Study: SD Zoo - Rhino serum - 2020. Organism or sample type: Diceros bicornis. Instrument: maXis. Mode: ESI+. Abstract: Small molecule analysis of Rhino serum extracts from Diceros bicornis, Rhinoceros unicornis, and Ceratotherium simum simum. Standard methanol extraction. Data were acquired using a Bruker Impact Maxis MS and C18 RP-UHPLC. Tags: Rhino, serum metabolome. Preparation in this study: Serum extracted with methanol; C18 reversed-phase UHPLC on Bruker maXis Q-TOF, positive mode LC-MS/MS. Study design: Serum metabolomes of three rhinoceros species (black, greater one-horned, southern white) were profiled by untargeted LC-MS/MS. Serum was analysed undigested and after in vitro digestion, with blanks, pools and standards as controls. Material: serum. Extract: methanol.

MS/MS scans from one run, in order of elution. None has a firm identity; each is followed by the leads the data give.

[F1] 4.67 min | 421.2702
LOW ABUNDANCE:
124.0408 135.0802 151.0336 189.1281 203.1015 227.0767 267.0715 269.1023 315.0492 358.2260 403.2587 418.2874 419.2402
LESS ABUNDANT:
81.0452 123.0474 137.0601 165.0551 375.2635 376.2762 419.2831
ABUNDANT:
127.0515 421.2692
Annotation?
By mass alone: 124.0408 C6H6NO2+, 81.0452 C4H5N2+.

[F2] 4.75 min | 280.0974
LOW ABUNDANCE:
91.0561 119.0883 120.0522 121.0291 [C7H5O2+ (C10H9NO lost)] 123.0803 144.0548 145.0998 158.0599 [C10H8NO+ (C7H6O2 lost)] 210.0847 219.0716 252.1037 [C16H14NO2+ (CO lost)] 262.0901
LESS ABUNDANT:
107.0501 [C7H7O+ (C10H7NO2 lost)] 131.0515 148.0490 159.0676 207.0820 [C15H11O+ (C2H3NO2 lost)]
ABUNDANT:
119.0498 [C8H7O+ (C9H7NO2 lost)] 147.0456 [C9H7O2+ (C8H7NO lost)] 280.0966 [precursor]
Identity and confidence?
Best ion formula, uncertain: C17H14NO3+.

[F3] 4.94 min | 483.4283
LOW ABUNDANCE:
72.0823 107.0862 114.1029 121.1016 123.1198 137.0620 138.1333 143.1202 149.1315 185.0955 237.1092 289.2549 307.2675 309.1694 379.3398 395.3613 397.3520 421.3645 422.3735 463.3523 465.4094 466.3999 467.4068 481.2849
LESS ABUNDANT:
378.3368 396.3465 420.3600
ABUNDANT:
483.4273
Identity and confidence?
Candidate ion formulas, none certain: C27H55N4O3+ (42% of fragment height). If right, neutral C27H54N4O3, [M+H]+. Under C27H55N4O3+: peaks explained: 420.3600 C25H46N3O2+, 121.1016 C9H13+, 114.1029 C5H12N3+, 107.0862 C8H11+.

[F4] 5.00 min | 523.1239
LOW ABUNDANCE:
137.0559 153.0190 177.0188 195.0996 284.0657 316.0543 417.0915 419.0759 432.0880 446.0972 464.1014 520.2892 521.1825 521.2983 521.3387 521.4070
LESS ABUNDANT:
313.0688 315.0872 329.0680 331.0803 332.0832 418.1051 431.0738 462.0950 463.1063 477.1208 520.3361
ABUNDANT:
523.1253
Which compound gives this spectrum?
Candidate ion formulas, none certain: C19H27N2O13S+ (82% of fragment height). Mass differences fit CH2O2 to 477.1208, C2H4O2 to 463.1063.

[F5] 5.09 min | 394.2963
LOW ABUNDANCE:
135.1200 194.0558 330.2789 334.2381 [C20H32NO3+ (C3H8O lost)] 359.2830 374.2653 377.2499 392.2864
LESS ABUNDANT:
358.2736 377.2871 378.2916 394.2971 [precursor]
ABUNDANT:
376.2855 [C23H38NO3+ (H2O lost)]
What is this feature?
Ion formula C23H40NO4+; adduct and structure open. A better scan would help confirm this.

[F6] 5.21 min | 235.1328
LOW ABUNDANCE:
105.0723 108.0487 131.0022 132.0551 148.0851 175.1105
LESS ABUNDANT:
119.0855 [C9H11+ (C5H8O3 lost)] 133.0666 135.0823 147.0818 [C10H11O+ (C4H8O2 lost)]
ABUNDANT:
107.0502 [C7H7O+ (C7H12O2 lost)]
Which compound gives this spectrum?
Ion formula C14H19O3+; adduct and structure open. A better scan would help confirm this.

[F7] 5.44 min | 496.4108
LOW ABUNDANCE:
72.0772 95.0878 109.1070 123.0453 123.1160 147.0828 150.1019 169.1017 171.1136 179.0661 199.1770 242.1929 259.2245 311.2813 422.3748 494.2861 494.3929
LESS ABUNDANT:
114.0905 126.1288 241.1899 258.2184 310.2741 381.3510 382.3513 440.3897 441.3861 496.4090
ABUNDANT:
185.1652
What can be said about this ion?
Candidate ion formulas, none certain: C28H54N3O4+ (53% of fragment height). By mass alone: 126.1288 C8H16N+.

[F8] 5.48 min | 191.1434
LOW ABUNDANCE:
77.0401 79.0551 91.0549 [C7H7+ (C6H12O lost)] 93.0723 103.0564 122.0692 135.0435 135.0824
LESS ABUNDANT:
108.0532 121.0643 149.0966 [C10H13O+ (C3H6 lost)]
ABUNDANT:
107.0498 [C7H7O+ (C6H12 lost)]
What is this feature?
Best ion formula, uncertain: C13H19O+. The call may need more than this one scan.

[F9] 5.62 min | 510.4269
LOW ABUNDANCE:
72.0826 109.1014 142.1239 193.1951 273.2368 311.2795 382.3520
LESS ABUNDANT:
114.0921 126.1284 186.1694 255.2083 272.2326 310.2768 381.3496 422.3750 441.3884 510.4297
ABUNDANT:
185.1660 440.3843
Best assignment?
By mass alone: 126.1284 C8H16N+, 114.0921 C6H12NO+.

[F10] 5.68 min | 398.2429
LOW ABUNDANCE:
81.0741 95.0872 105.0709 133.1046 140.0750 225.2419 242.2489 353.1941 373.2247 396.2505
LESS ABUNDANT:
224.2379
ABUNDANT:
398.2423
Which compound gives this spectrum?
Best ion formula, uncertain: C21H33N3NaO3+. Another ion of the same compound would help confirm this.

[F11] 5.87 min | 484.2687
LOW ABUNDANCE:
123.0429 137.0629 145.1077 147.1137 149.0981 149.1335 [C11H17+] 151.1127 [C10H15O+] 173.1344 222.1157 237.1096 243.2335 [C15H31O2+] 251.1365 281.1395 295.1550 297.2428 [C18H33O3+ (C3H10NO6P lost)] 353.1880 [C19H30O4P+ (C2H13NO5 lost)] 421.3651 481.2787 482.2910
LESS ABUNDANT:
95.0868 [C7H11+] 203.1422 300.2611 482.3259
ABUNDANT:
299.2594 [C18H35O3+ (C3H8NO6P lost)]
What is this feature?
Best ion formula, uncertain: C21H43NO9P+. A better scan would help confirm this.

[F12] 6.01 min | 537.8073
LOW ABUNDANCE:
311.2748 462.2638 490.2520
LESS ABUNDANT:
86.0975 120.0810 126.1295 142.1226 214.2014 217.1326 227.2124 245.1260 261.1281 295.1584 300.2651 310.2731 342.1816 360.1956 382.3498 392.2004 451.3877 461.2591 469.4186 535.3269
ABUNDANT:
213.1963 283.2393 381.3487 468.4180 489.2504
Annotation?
By mass alone: 120.0810 C8H10N+, 86.0975 C5H12N+.

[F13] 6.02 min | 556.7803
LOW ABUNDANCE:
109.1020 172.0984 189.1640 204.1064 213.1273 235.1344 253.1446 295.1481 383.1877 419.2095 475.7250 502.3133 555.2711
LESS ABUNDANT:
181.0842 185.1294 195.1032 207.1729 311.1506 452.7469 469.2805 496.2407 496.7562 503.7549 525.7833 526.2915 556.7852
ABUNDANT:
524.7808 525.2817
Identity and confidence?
By mass alone: 172.0984 C8H14NO3+, 109.1020 C8H13+.

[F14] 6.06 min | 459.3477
LESS ABUNDANT:
107.0865 [C8H11+] 109.1010 [C8H13+] 119.0866 [C9H11+] 121.1021 [C9H13+] 133.1025 [C10H13+] 135.1173 [C10H15+] 145.1009 147.1189 149.1323 [C11H17+] 159.1172 [C12H15+] 161.1333 [C12H17+] 173.1335 [C13H17+] 201.1649 [C15H21+] 205.1230 [C13H17O2+] 247.1697 [C16H23O2+] 299.2557 377.1660 378.1707 395.3303 413.1859 419.2184
ABUNDANT:
175.1482 [C13H19+] 177.1641 [C13H21+] 187.1476 189.1655 [C14H21+] 233.1543 [C15H21O2+] 285.2415 395.1744
What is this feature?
C29H47O4+; most likely C29H46O4 as [M+H]+. No structure assigned.

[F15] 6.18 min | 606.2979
LOW ABUNDANCE:
111.0807 [C7H11O+] 111.1185 155.0125 164.0795 173.0222 173.1367 197.0826 [C10H13O4+] 237.1178 244.1772 256.1123 [C19H14N+] 257.1151 [C11H17N2O5+] 285.1044 [C19H13N2O+] 313.0814 337.2715 391.2168 424.2061 425.2127 [C29H29O3+ (C8H11N3O2 lost)] 443.2308 450.1968 [C29H26N2O3+•] 530.2524 590.2827 [C37H38N2O5+•] 603.3124 603.3742
LESS ABUNDANT:
312.0819 335.2214 [C18H29N3O3+•] 589.2898
ABUNDANT:
588.2873 [C37H38N3O4+ (H2O lost)] 606.2971 [precursor]
Best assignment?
Best ion formula, uncertain: C37H40N3O5+.

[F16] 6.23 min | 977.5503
LOW ABUNDANCE:
359.2163 505.2835 507.2594 732.4183 766.4923 913.5574 [C50H73N8O8+ (CH4OS lost)] 950.5616
LESS ABUNDANT:
211.1445 [C11H19N2O2+] 261.1284 358.2116 360.1953 374.2133 408.1965 471.3019 473.2809 521.2842 618.3344 619.3270 620.3481 703.4186 731.4193 767.4132 830.4841 831.4984 864.4708 [C45H66N7O8S+ (C6H11NO lost)] 878.4762 [C47H68N5O9S+ (C4H9N3 lost)] 949.5514
ABUNDANT:
977.5528 [precursor]
What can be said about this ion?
Tentatively Cyclolinopeptide E, CCC(C)C1NC(=O)C(Cc2ccccc2)NC(=O)C(C(C)CC)NC(=O)C2CCCN2C(=O)C(Cc2ccccc2)NC(=O)C(C(C)C)NC(=O)C(C(C)CC)NC(=O)C(CC[S+](C)[O-])NC1=O or a related isomer (C51H76N8O9S, [M+H]+).
Candidates for C51H76N8O9S [M+H]+, with the chance of each: CCC(C)C1N=C(O)C(Cc2ccccc2)N=C(O)C(CC(C)C)N=C(O)C2CCCN2C(=O)C(Cc2ccccc2)N=C(O)C(C(C)C)N=C(O)C(CC(C)C)N=C(O)C(CC[S+](C)[O-])N=C1O (30%); Cyclolinopeptide E, CCC(C)C1NC(=O)C(Cc2ccccc2)NC(=O)C(C(C)CC)NC(=O)C2CCCN2C(=O)C(Cc2ccccc2)NC(=O)C(C(C)C)NC(=O)C(C(C)CC)NC(=O)C(CC[S+](C)[O-])NC1=O (10%); not listed (60%)

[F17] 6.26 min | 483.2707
LOW ABUNDANCE:
81.0723 83.0863 95.0855 [C7H11+] 98.9860 121.1027 [C9H13+] 135.1181 [C10H15+] 149.0969 209.0793 237.1114 237.2206 313.2621 481.3236
LESS ABUNDANT:
155.0102 173.0215 [C3H10O6P+] 312.2607
ABUNDANT:
311.2584 [C19H35O3+ (C3H9O6P lost)]
Which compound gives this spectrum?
Tentatively the lipid LPG 16:1 (C22H43O9P, [M+H]+).

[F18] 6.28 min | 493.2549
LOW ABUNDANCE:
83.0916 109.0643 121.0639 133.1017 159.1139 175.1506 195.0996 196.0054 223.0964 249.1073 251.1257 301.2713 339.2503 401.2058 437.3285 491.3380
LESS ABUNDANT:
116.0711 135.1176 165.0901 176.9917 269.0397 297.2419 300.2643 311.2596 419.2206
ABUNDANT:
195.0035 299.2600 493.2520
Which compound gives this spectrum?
By mass alone: 159.1139 C7H15N2O2+, 135.1176 C10H15+, 133.1017 C10H13+, 116.0711 C5H10NO2+.

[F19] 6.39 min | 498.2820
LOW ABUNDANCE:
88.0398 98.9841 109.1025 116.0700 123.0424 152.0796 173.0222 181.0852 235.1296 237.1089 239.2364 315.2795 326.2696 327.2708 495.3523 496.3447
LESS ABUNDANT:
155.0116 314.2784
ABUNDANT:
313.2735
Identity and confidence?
Best ion formula, uncertain: C22H45NO9P+. A better scan would help confirm this.
